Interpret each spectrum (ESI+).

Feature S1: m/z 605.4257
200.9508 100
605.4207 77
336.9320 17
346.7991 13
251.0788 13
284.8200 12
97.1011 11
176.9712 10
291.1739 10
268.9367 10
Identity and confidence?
Small ions: 97.1011 C7H13+. It comes off at 6.7 min.

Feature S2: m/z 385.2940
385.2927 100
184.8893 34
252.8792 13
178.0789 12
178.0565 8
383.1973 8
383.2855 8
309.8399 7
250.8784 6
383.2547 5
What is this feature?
Likely siloxane background ion. A better scan would help confirm this. (p = 0.83). It comes off at 6.8 min.

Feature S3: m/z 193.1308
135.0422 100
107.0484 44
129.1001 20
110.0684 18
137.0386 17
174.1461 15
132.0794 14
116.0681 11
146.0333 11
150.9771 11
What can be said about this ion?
Unassigned. It comes off at 1.5 min.

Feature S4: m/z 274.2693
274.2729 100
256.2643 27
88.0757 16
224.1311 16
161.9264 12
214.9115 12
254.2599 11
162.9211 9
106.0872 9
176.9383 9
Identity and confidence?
Not annotated. It comes off at 5.1 min.

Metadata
Organism or sample type: Cutibacterium acnes
Instrument: maXis
Run details: material: bacterial culture; medium: reinforced clostridial medium with bile salts; strain: Propionibacterium acnes HL043PA1; extract: methanol; time: 72 h anaerobic incubation; method: polar C18 reverse phase, positive ESI, maXis Q-ToF
Study: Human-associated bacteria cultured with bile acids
